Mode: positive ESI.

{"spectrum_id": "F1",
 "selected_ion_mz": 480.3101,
 "peaks": [[339.2897, 999, "C21H39O3+"], [340.2930, 365], [337.2774, 350, "C21H37O3+"], [95.0838, 307], [91.0532, 244, "C7H7+"], [93.0690, 239, "C7H9+"], [123.0813, 230, "C8H11O+"], [81.0691, 219, "C6H9+"], [111.0816, 181, "C7H11O+"], [107.0834, 165], [83.0867, 142, "C6H11+"], [97.0666, 131], [79.0541, 123, "C6H7+"], [105.0691, 123, "C8H9+"], [123.0542, 123], [99.0423, 109], [102.0568, 105], [419.2430, 105]]}
ID: Ion formula probably C23H47NO7P+. Likely class: Glycerophospholipids. Estimated probability 0.81. It comes off at 2.7 min.

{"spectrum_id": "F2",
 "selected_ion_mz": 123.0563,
 "peaks": [[123.0563, 999, "C6H7N2O+ precursor"], [80.0497, 922, "C5H6N+ (loss of HNCO)"], [96.0450, 125, "C5H6NO+ (loss of HCN)"], [78.0352, 105, "C5H4N+ (loss of CH3NO)"], [97.0093, 49]]}
ID: [M+H]+ of C6H6N2O, probably Nicotinamide, NC(=O)c1cccnc1. This scan alone may not settle the call. Estimated probability 0.81. It comes off at 2.1 min.
Candidates for C6H6N2O [M+H]+, with the chance of each: Nicotinamide, NC(=O)c1cccnc1: 81%; other: 19%

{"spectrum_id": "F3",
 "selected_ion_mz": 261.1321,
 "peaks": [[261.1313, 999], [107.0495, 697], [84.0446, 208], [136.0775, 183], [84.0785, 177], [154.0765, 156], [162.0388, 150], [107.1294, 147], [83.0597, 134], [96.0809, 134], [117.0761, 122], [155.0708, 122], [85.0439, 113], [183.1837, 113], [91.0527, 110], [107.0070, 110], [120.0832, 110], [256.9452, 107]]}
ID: Low-mass fragments fit 84.0446 C4H6NO+. Often a marker: 84.0446 (glutamate or glutamine fragment); isomers are possible. No confident formula. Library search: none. It comes off at 2.3 min.

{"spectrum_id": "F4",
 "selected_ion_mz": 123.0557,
 "peaks": [[123.0557, 999, "C6H7N2O+ precursor"], [80.0496, 759, "C5H6N+ (loss of HNCO)"], [96.0449, 236, "C5H6NO+ (loss of HCN)"], [78.0346, 163, "C5H4N+ (loss of CH3NO)"], [97.0046, 45], [98.9381, 42], [107.0737, 33]]}
ID: [M+H]+ of C6H6N2O, probably Nicotinamide, NC(=O)c1cccnc1. Estimated probability 0.89. It comes off at 2.2 min.
Candidates for C6H6N2O [M+H]+, with the chance of each: Nicotinamide, NC(=O)c1cccnc1: 89%; other: 11%

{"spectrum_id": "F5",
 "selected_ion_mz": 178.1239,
 "peaks": [[91.0541, 999, "C7H7+ (loss of C4H9NO)"], [119.0502, 593, "C8H7O+ (loss of C3H9N)"], [178.1233, 478, "C11H16NO+ precursor"], [92.0567, 100], [120.0510, 88], [136.9276, 86], [90.9528, 59], [151.0600, 47], [143.9761, 46], [125.9663, 45], [149.0242, 40], [93.0588, 37], [108.9586, 35], [97.0048, 34], [127.0077, 34], [131.0601, 29]]}
ID: Composition C11H16NO+; not identified further. This scan alone may not settle the call. Estimated probability 0.96. It comes off at 2.2 min.
Candidates for C11H16NO [M]+, with the chance of each: (2-formylphenyl)methyl-trimethylazanium, C[N+](C)(C)Cc1ccccc1C=O: 18%; trimethyl(phenacyl)azanium, C[N+](C)(C)CC(=O)c1ccccc1: 16%; trimethyl-(4-methylbenzoyl)azanium, Cc1ccc(C(=O)[N+](C)(C)C)cc1: 10%; other: 56%

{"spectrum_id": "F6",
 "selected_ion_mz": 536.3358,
 "peaks": [[184.0745, 999], [86.0968, 561, "C5H12N+"], [125.0009, 448], [104.1063, 248, "C5H14NO+"], [518.3239, 127, "C26H49NO7P+ (loss of H2O)"], [98.9847, 117, "H4O4P+"], [185.0771, 111], [123.0804, 106, "C8H11O+"], [93.0693, 96, "C7H9+"], [79.0542, 82, "C6H7+"], [81.0704, 80, "C6H9+"], [95.0889, 76], [91.0531, 67, "C7H7+"], [87.0988, 49], [97.0612, 49], [137.0603, 49, "C8H9O2+"], [113.0599, 46, "C6H9O2+"], [84.0820, 46, "C5H10N+"]]}
ID: Likely formula C26H50NO8P ([M+H]+, ion C26H51NO8P+). Estimated probability 0.96. It comes off at 2.6 min.

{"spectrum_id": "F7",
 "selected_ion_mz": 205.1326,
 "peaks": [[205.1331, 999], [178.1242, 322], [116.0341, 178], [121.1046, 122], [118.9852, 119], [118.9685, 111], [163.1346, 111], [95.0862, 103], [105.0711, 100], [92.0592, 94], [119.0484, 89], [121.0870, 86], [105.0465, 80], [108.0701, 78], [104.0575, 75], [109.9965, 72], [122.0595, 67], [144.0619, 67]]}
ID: Composition C12H17N2O+; not identified further. This scan alone may not settle the call. It comes off at 2.5 min.

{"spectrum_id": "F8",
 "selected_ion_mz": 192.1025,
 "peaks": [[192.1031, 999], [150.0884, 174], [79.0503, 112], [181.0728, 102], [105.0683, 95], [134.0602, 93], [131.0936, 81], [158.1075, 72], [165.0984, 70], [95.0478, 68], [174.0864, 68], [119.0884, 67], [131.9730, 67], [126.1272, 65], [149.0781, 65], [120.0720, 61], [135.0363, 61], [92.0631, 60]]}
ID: Ion formula probably C11H14NO2+. It comes off at 2.4 min.

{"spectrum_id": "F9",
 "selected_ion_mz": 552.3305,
 "peaks": [[184.0739, 999], [86.0964, 322, "C5H12N+"], [125.0001, 310], [104.1076, 265, "C5H14NO+"], [185.0785, 66], [256.0929, 61, "C8H19NO6P+"], [464.2403, 57, "C21H39NO8P+ (loss of C5H12O)"], [552.3333, 55, "C26H51NO9P+ precursor"], [98.9842, 41, "H4O4P+"], [79.0540, 34], [129.0547, 31], [518.3275, 30], [95.0872, 30], [87.1002, 26], [222.0908, 21]]}
ID: Tentatively the lipid PC 18:1;O (C26H50NO9P, [M+H]+). Estimated probability 0.73. It comes off at 2.6 min.

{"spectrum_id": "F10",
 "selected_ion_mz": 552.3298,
 "peaks": [[184.0745, 999], [86.0963, 488, "C5H12N+"], [104.1068, 326, "C5H14NO+"], [124.9991, 271], [79.0539, 83, "C6H7+"], [123.0553, 75], [98.9851, 62, "H4O4P+"], [123.0786, 53], [129.0621, 42], [95.0513, 42], [222.0869, 40], [291.1539, 38], [84.0831, 36], [226.0864, 34], [161.0976, 34], [193.0809, 31], [464.2369, 31], [149.0992, 31]]}
ID: Tentatively the lipid PC 18:1;O (C26H50NO9P, [M+H]+). Estimated probability 0.72. It comes off at 2.7 min.

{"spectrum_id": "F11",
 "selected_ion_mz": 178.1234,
 "peaks": [[91.0547, 999, "C7H7+ (loss of C4H9NO)"], [119.0484, 204, "C8H7O+ (loss of C3H9N)"], [131.0058, 194], [99.0813, 135, "C6H11O+ (loss of C5H5N)"], [178.1245, 130, "C11H16NO+ precursor"], [92.0572, 128], [97.0668, 125], [168.9829, 123], [105.0472, 107], [117.0215, 105], [97.1022, 95, "C7H13+ (loss of C4H3NO)"], [133.0680, 95], [86.0198, 89], [151.0282, 89], [169.0378, 89], [149.1048, 87], [88.0213, 84], [88.9703, 84]]}
ID: Ion formula probably C11H16NO+. Estimated probability 0.83. It comes off at 2.3 min.

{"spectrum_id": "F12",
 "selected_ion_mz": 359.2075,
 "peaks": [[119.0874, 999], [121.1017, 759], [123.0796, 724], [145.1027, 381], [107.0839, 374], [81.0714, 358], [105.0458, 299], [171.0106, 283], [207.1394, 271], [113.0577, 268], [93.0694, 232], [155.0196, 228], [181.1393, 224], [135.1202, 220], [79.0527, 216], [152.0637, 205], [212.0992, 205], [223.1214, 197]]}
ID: Low-mass fragments fit 145.1027 C11H13+, 121.1017 C9H13+, 81.0714 C6H9+. No confident formula. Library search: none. It comes off at 2.6 min.

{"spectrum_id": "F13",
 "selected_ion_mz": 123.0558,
 "peaks": [[123.0553, 999, "C6H7N2O+ precursor"], [80.0493, 936, "C5H6N+ (loss of HNCO)"], [96.0452, 95, "C5H6NO+ (loss of HCN)"], [81.0704, 81], [106.0290, 75, "C6H4NO+ (loss of NH3)"], [78.0307, 49], [95.0853, 48], [108.0559, 33], [99.9454, 26]]}
ID: [M+H]+ of C6H6N2O, probably Nicotinamide, NC(=O)c1cccnc1. This scan alone may not settle the call. Estimated probability 0.78. It comes off at 2.7 min.
Candidates for C6H6N2O [M+H]+, with the chance of each: Nicotinamide, NC(=O)c1cccnc1: 78%; Isonicotinamide, NC(=O)c1ccncc1: 4%; other: 18%

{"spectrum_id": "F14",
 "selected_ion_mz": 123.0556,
 "peaks": [[123.0557, 999, "C6H7N2O+ precursor"], [80.0491, 589, "C5H6N+ (loss of HNCO)"], [96.0447, 128, "C5H6NO+ (loss of HCN)"], [88.9925, 27], [98.9949, 27], [81.0515, 21]]}
ID: [M+H]+ of C6H6N2O, probably Nicotinamide, NC(=O)c1cccnc1. Likely class: Pyridines and derivatives. Estimated probability 0.87. It comes off at 2.1 min.
Candidates for C6H6N2O [M+H]+, with the chance of each: Nicotinamide, NC(=O)c1cccnc1: 87%; other: 13%

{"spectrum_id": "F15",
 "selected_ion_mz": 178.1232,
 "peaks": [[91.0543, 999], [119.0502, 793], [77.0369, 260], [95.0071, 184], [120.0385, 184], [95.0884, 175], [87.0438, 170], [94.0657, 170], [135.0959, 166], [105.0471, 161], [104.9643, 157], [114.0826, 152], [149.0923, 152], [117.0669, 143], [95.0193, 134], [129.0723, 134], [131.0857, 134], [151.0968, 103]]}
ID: Likely formula C11H15NO ([M+H]+, ion C11H16NO+). Some main peaks are unassigned, so the spectrum may be mixed. It comes off at 2.4 min.

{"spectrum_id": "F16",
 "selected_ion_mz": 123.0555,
 "peaks": [[123.0559, 999, "C6H7N2O+ precursor"], [80.0505, 736, "C5H6N+ (loss of HNCO)"], [96.0444, 293, "C5H6NO+ (loss of HCN)"], [78.0345, 128, "C5H4N+ (loss of CH3NO)"]]}
ID: [M+H]+ of C6H6N2O, probably Nicotinamide, NC(=O)c1cccnc1. Estimated probability 0.90. It comes off at 2.1 min.
Candidates for C6H6N2O [M+H]+, with the chance of each: Nicotinamide, NC(=O)c1cccnc1: 90%; other: 10%

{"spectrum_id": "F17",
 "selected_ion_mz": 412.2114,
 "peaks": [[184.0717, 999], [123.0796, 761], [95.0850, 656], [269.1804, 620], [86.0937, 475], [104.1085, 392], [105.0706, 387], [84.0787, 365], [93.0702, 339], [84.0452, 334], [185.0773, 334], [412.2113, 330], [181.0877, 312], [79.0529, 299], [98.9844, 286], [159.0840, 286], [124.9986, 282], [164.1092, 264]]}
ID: Ion formula probably C17H35NO8P+. This scan alone may not settle the call. It comes off at 2.4 min.

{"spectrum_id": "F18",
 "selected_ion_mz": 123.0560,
 "peaks": [[123.0564, 999, "C6H7N2O+ precursor"], [80.0496, 623, "C5H6N+ (loss of HNCO)"], [96.0443, 260, "C5H6NO+ (loss of HCN)"], [78.0334, 67, "C5H4N+ (loss of CH3NO)"], [106.0284, 46, "C6H4NO+ (loss of NH3)"], [105.0467, 42], [107.0308, 36], [116.9295, 35]]}
ID: [M+H]+ of C6H6N2O, probably Nicotinamide, NC(=O)c1cccnc1. Likely class: Pyridines and derivatives. Estimated probability 0.89. It comes off at 2.1 min.
Candidates for C6H6N2O [M+H]+, with the chance of each: Nicotinamide, NC(=O)c1cccnc1: 89%; other: 11%

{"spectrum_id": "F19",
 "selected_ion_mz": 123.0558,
 "peaks": [[123.0557, 999, "C6H7N2O+ precursor"], [80.0496, 852, "C5H6N+ (loss of HNCO)"], [96.0459, 369, "C5H6NO+ (loss of HCN)"], [78.0322, 82], [79.0415, 49], [81.0692, 44], [102.9678, 38], [81.0495, 37], [106.0299, 36, "C6H4NO+ (loss of NH3)"], [79.0576, 31]]}
ID: [M+H]+ of C6H6N2O, probably Nicotinamide, NC(=O)c1cccnc1. Estimated probability 0.90. It comes off at 2.0 min.
Candidates for C6H6N2O [M+H]+, with the chance of each: Nicotinamide, NC(=O)c1cccnc1: 90%; other: 10%

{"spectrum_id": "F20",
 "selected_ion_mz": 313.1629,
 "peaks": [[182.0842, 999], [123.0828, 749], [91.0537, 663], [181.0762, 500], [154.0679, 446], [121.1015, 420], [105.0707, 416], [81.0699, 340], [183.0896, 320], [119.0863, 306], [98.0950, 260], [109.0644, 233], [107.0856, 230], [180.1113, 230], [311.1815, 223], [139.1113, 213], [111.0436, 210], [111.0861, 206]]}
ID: Ion formula probably C16H25O6+. This scan alone may not settle the call. Some main peaks are unassigned, so the spectrum may be mixed. It comes off at 2.4 min.

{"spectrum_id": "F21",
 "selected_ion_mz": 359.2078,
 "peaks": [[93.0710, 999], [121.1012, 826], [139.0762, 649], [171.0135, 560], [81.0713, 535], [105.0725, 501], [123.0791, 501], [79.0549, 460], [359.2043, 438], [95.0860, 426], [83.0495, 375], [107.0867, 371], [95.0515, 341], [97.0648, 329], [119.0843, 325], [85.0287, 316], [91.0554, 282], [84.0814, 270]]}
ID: Low-mass fragments fit 107.0867 C8H11+, 95.0860 C7H11+, 93.0710 C7H9+, 91.0554 C7H7+, 85.0287 C4H5O2+, 84.0814 C5H10N+, 81.0713 C6H9+, 79.0549 C6H7+. Often a marker: 91.0554 (benzyl or tropylium), 84.0814 (lysine or pipecolate immonium); isomers are possible. No confident formula. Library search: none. It comes off at 2.5 min.

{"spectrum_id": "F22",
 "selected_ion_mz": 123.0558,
 "peaks": [[80.0494, 999, "C5H6N+ (loss of HNCO)"], [123.0571, 995, "C6H7N2O+ precursor"], [96.0461, 172, "C5H6NO+ (loss of HCN)"], [78.0317, 96], [106.0293, 75, "C6H4NO+ (loss of NH3)"], [121.0643, 42], [79.0438, 40], [96.0799, 39], [105.0445, 32]]}
ID: [M+H]+ of C6H6N2O, probably Nicotinamide, NC(=O)c1cccnc1. Estimated probability 0.90. It comes off at 2.1 min.
Candidates for C6H6N2O [M+H]+, with the chance of each: Nicotinamide, NC(=O)c1cccnc1: 90%; other: 10%

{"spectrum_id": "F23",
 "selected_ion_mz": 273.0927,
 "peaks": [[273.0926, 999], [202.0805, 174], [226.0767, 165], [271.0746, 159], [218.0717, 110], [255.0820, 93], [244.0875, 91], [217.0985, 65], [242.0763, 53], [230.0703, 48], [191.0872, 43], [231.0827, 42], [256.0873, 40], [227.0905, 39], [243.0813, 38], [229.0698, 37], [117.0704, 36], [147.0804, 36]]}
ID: Composition C19H13O2+; not identified further. It comes off at 2.7 min.

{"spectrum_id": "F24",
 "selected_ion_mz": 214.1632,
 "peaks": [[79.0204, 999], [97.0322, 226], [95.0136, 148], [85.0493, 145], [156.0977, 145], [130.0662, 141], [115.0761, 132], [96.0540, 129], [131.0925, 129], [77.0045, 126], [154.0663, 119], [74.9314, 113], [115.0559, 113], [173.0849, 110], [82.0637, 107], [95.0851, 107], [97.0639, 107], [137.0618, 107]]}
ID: No confident formula. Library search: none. It comes off at 2.5 min.

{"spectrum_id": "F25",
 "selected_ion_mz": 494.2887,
 "peaks": [[81.0696, 999, "C6H9+"], [353.2699, 802, "C21H37O4+"], [184.0760, 709], [79.0558, 694, "C6H7+"], [95.0852, 637, "C7H11+"], [109.1013, 616, "C8H13+"], [121.1008, 603, "C9H13+"], [125.0001, 575], [86.0967, 561, "C5H12N+"], [123.0812, 507, "C8H11O+"], [111.0797, 456, "C7H11O+"], [91.0553, 424, "C7H7+"], [97.0657, 417, "C6H9O+"], [355.2866, 331, "C21H39O4+"], [104.1073, 298, "C5H14NO+"], [494.2901, 292, "C23H45NO8P+ precursor"], [261.2171, 285], [279.2343, 282, "C18H31O2+"]]}
ID: Ion formula probably C23H45NO8P+. This ion alone may not settle the call. Estimated probability 0.58. It comes off at 2.7 min.

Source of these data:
Listed for the study as a whole: Mus musculus, Trypanosoma cruzi
Mass spectrometer: maXis
Title: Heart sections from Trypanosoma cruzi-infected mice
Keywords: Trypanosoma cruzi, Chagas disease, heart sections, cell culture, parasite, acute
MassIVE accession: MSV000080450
